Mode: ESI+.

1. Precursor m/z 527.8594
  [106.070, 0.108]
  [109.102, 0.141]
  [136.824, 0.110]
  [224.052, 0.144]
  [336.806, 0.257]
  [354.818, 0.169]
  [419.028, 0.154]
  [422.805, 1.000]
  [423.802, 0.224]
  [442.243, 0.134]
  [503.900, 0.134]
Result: Reads as inorganic or metal-containing ion. (p = 0.80). Eluted at 32.1 min. Energy setting: 30.

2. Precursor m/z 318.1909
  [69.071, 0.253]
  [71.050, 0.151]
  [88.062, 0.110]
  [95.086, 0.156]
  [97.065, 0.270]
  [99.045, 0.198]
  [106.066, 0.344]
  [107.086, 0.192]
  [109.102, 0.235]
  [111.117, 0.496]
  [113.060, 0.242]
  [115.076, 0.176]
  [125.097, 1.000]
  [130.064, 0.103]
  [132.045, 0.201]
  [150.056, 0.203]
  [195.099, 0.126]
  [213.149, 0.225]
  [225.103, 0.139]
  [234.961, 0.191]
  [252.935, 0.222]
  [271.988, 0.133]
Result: Tentative composition C15H28NO6+. (p = 0.78) The spectrum may be mixed. Eluted at 32.0 min. Energy setting: 30.
Peak assignments: m/z 69.071 C5H9+ | m/z 71.050 C4H7O+ | m/z 95.086 C7H11+ | m/z 97.065 C6H9O+ | m/z 99.045 C5H7O2+ | m/z 107.086 C8H11+ | m/z 109.102 C8H13+ | m/z 111.117 C8H15+ | m/z 113.060 C6H9O2+ | m/z 115.076 C6H11O2+ | m/z 125.097 C8H13O+ (loss of C7H15NO5) | m/z 150.056 C8H8NO2+ (loss of C7H20O4) | m/z 213.149 C12H21O3+ (loss of C3H7NO3)

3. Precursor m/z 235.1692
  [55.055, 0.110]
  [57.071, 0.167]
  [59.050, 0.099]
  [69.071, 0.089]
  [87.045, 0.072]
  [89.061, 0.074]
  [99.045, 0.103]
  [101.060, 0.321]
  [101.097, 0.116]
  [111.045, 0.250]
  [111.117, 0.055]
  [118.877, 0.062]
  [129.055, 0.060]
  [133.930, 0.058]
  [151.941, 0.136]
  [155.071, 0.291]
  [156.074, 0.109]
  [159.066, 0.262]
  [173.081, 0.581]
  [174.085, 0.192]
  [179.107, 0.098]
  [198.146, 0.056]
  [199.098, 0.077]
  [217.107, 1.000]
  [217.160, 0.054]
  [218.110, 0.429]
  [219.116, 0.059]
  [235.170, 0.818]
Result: Tentative composition C15H23O2+. This spectrum alone may not be enough to confirm it. Some main peaks are unassigned, so the spectrum may be mixed. Eluted at 31.9 min. Energy setting: 30.

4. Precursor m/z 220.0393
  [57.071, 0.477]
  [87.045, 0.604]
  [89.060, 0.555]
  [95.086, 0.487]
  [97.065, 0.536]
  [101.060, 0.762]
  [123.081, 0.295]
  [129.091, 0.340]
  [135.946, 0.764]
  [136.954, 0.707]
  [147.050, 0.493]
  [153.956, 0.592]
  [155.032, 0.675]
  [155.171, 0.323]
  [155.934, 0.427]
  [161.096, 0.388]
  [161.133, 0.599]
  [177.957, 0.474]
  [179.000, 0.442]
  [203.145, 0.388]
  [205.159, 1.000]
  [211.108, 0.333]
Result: Probably not a sample metabolite as such: iron adduct ion, FeC7H16O4+. This scan alone may not settle the call. (p = 0.71). Eluted at 32.1 min. Energy setting: 30.

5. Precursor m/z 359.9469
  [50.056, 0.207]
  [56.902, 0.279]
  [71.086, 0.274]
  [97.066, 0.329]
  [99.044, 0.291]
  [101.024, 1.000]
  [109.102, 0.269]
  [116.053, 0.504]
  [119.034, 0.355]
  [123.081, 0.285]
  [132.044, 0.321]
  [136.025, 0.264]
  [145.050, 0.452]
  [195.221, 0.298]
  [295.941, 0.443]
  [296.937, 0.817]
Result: No annotation. Eluted at 32.1 min. Energy setting: 30.

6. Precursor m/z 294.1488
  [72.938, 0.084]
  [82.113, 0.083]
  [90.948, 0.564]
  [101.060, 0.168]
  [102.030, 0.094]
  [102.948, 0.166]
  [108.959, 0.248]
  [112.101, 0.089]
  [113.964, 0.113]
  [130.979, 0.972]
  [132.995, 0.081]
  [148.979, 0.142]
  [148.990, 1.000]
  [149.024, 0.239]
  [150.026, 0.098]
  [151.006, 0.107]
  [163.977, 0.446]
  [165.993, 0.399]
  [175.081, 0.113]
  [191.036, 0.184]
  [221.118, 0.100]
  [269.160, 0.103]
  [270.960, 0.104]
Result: Probably not a sample metabolite as such: iron adduct ion, FeC12H30O4+. (p = 0.76). Eluted at 32.1 min. Energy setting: 30.

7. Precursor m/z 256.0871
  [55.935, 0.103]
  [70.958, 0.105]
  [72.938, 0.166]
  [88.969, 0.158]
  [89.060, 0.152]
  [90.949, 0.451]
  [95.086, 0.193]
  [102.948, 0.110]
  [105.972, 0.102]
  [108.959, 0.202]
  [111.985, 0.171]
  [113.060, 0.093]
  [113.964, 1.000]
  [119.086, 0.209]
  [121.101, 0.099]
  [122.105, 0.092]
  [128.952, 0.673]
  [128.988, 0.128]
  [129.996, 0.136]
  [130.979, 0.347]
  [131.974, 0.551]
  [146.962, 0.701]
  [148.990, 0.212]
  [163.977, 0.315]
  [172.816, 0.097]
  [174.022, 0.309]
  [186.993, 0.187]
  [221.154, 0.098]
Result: Probably not a sample metabolite as such: iron adduct ion, FeC10H20N2O2+. (p = 0.95). Eluted at 32.3 min. Energy setting: 30.

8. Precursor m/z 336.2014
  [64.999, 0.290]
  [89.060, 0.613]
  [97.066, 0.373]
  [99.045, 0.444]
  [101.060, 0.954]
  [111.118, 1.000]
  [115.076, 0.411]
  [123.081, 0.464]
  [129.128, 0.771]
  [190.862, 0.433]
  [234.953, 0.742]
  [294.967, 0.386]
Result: Tentative composition C15H30NO7+. This spectrum alone may not be enough to confirm it. (p = 0.70). Eluted at 32.2 min. Energy setting: 30.
Peak assignments: m/z 89.060 C4H9O2+ | m/z 97.066 C6H9O+ | m/z 99.045 C5H7O2+ | m/z 101.060 C5H9O2+ | m/z 111.118 C8H15+ | m/z 115.076 C6H11O2+ | m/z 123.081 C8H11O+ | m/z 129.128 C8H17O+

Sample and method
Species named by the depositors: Reticulitermes speratus
MS platform: Q Exactive
Run details: tissue: Queen food; organism: Reticulitermes speratus; isolate: QF_MT552
Repository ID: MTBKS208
